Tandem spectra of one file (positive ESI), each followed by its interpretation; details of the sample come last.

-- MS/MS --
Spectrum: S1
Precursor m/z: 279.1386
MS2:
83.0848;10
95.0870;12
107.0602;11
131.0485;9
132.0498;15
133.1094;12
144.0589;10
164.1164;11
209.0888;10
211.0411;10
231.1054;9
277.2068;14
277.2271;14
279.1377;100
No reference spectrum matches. Formula: undetermined. Small ions: 95.0870 C7H11+, 83.0848 C6H11+. tR 277 s.

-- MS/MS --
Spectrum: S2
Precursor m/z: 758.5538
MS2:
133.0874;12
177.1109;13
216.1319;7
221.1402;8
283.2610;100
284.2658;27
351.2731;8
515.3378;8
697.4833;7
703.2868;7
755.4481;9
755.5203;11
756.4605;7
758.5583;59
Likely formula C38H76O13 ([M+NH4]+, ion C38H80NO13+). A better scan would help confirm this. (p = 0.71). tR 450 s.
Candidates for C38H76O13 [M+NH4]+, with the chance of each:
  CCCCCCCCCCCCCCCC(=O)OCCOCCOCCOCCOCCOCCOCCOCCOCCOCCOCCO, p=50%
  something else, p=50%

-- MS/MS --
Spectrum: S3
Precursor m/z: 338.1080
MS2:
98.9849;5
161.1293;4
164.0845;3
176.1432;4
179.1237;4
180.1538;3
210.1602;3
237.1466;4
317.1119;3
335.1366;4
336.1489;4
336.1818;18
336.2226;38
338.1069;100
Best ion formula, uncertain: C16H17N3NaO4+. Another ion of the same compound would help confirm this. tR 321 s.

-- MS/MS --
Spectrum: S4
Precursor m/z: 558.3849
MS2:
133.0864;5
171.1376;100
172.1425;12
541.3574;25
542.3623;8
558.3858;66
Fragment formulas: 541.3574 C26H53O11+, 171.1376 C10H19O2+. [M+NH4]+ of C26H52O11, probably CCCCCCCC(=O)OCCOCCOCCOCCOCCOCCOCCOCCOCCO. Likely class: Fatty Acyls. (p = 0.73). tR 298 s.
Candidates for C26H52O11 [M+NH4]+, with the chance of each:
  CCCCCCCC(=O)OCCOCCOCCOCCOCCOCCOCCOCCOCCO, p=73%
  CCCCC(CC)C(=O)OCCOCCOCCOCCOCCOCCOCCOCCOCCO, p=5%
  something else, p=22%

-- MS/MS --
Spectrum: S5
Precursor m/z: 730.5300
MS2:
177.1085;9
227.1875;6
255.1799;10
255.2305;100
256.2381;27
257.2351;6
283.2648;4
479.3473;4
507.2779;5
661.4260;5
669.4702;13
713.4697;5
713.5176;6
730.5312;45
Best ion formula, uncertain: C36H76NO13+. Another ion of the same compound would help confirm this. (p = 0.60). tR 414 s.

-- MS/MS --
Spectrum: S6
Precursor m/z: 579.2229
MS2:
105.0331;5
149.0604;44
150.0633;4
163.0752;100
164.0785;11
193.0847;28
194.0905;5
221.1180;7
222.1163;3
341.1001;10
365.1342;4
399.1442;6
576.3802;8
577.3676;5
Fragments: 341.1001 C19H17O6+, 193.0847 C11H13O3+, 163.0752 C10H11O2+, 149.0604 C9H9O2+. Likely formula C32H34O10 ([M+H]+, ion C32H35O10+). Likely class: Benzene and substituted derivatives. (p = 0.73). tR 392 s.

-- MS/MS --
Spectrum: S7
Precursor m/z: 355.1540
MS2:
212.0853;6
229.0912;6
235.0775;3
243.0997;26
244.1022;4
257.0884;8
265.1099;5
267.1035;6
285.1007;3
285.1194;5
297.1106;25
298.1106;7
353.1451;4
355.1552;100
Peaks explained: 297.1106 C18H17O4+, 267.1035 C17H15O3+, 265.1099 C14H17O5+, 243.0997 C15H15O3+. Best ion formula, uncertain: C21H23O5+. (p = 0.54). tR 291 s.

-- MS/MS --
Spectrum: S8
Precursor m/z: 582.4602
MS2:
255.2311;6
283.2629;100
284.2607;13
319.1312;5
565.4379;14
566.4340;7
Peaks explained: 284.2607 C17H34NO2+, 283.2629 C18H35O2+. Likely CCCCCCCCCCCCCCCC(=O)OCCOCCOCCOCCOCCOCCOCCO or a close isomer (C30H60O9, [M+NH4]+). Likely class: Fatty Acyls. (p = 0.70). tR 456 s.
Candidates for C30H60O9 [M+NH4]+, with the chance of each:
  CCCCCCCCCCCCCCCC(=O)OCCOCCOCCOCCOCCOCCOCCO, p=70%
  something else, p=30%

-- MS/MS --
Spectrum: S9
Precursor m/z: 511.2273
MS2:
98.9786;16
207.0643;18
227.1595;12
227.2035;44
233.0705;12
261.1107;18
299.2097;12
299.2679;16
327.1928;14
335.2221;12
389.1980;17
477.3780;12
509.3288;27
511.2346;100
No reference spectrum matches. Formula: undetermined. tR 398 s.

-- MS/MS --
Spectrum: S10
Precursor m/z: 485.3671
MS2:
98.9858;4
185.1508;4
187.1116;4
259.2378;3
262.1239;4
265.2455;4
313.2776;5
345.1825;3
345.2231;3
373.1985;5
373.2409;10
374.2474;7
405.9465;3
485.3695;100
Ion formula C26H55NaO4P+; adduct and structure open. Another ion of the same compound would help confirm this. tR 573 s.

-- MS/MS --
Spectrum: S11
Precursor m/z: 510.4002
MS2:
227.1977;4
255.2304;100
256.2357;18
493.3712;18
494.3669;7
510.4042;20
Main product ions: 494.3669 C25H52NO8+, 493.3712 C26H53O8+, 255.2304 C16H31O2+. [M+NH4]+ of C26H52O8; a weak lead is CCCCCCCCCCCCCC(=O)OCCOCCOCCOCCOCCOCCO or something close to it. Likely class: Fatty Acyls. (p = 0.57). tR 419 s.
Candidates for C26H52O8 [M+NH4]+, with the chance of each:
  CCCCCCCCCCCCCC(=O)OCCOCCOCCOCCOCCOCCO, p=57%
  something else, p=43%

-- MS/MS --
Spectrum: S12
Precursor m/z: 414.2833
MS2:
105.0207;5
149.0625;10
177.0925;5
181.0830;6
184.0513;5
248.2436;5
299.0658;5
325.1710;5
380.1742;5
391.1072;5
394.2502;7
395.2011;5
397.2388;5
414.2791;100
Best ion formula, uncertain: C20H41NNaO6+. Another ion of the same compound would help confirm this. tR 286 s.

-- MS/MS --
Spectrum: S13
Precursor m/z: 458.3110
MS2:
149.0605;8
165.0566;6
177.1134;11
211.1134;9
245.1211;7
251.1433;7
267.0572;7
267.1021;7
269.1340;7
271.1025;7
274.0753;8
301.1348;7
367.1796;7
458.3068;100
Best ion formula, uncertain: C22H45NNaO7+. Another ion of the same compound would help confirm this. tR 287 s.

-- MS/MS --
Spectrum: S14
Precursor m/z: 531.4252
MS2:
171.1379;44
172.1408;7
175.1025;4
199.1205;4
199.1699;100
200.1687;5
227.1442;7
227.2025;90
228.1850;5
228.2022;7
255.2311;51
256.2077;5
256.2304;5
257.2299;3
Fragments: 255.2311 C16H31O2+, 227.2025 C14H27O2+, 199.1699 C12H23O2+. Best ion formula, uncertain: C30H59O7+. (p = 0.59). tR 527 s.
Candidates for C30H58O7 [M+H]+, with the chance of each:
  CCCCCCCCCCCC(=O)OCCOCCOCCOCCOC(=O)CCCCCCCCC, p=48%
  something else, p=52%

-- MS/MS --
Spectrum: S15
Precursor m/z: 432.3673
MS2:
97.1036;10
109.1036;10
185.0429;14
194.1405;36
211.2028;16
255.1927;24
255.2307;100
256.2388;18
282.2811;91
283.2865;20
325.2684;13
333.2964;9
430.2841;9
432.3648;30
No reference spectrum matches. Tentative formulas, best first: C24H50NO5+ (score 0.60, explains 67%). Top candidate: [M+NH4]+ of C24H46O5. Under C24H50NO5+: assigned ions: 282.2811 C18H36NO+, 255.2307 C16H31O2+, 194.1405 C8H20NO4+. tR 407 s.

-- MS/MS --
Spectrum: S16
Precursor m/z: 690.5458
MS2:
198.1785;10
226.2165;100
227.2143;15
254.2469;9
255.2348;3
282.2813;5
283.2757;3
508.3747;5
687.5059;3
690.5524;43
Main product ions: 254.2469 C16H32NO+, 226.2165 C14H28NO+. Tentatively the lipid HexCer 32:0;O3 (C38H75NO9, [M+H]+). (p = 0.57). tR 507 s.

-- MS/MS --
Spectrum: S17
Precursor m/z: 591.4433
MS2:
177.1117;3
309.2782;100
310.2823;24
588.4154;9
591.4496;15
Likely formula C32H62O9 ([M+H]+, ion C32H63O9+). Likely class: Fatty Acyls. (p = 0.82). tR 460 s.
Candidates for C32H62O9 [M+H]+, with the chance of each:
  CCCCCCCCC=CCCCCCCCC(=O)OCCOCCOCCOCCOCCOCCOCCO (in silico), p=18%
  something else, p=82%

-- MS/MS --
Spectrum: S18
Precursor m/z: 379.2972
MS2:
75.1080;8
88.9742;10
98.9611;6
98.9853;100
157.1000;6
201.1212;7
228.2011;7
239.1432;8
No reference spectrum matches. Tentative formulas, best first: C20H44O4P+ (score 0.56, explains 66%). Top candidate: [M+H]+ of C20H43O4P. Under C20H44O4P+: assigned ions: 239.1432 C10H24O4P+, 98.9853 H4O4P+. tR 554 s.

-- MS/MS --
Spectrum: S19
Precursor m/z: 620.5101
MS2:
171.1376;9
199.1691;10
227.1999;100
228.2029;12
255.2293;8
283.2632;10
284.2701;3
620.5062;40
Peaks explained: 227.1999 C14H27O2+, 199.1691 C12H23O2+. [M+NH4]+ of C34H66O8; a weak lead is CCCCCCCCCCCC(=O)OCCOCCOCCOCCOCCOC(=O)CCCCCCCCCCC or something close to it. Likely class: Fatty Acyls. (p = 0.57). tR 547 s.
Candidates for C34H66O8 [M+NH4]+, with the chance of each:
  CCCCCCCCCCCC(=O)OCCOCCOCCOCCOCCOC(=O)CCCCCCCCCCC, p=57%
  something else, p=43%

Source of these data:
Source given for the study: environmental samples
Acquired on: maXis
Study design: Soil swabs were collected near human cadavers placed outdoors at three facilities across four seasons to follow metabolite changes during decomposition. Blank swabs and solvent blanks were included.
Setting: temperate forest facility
Method: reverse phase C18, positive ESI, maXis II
Treatment: cadaver decomposition
Material: soil swab near human cadaver
Data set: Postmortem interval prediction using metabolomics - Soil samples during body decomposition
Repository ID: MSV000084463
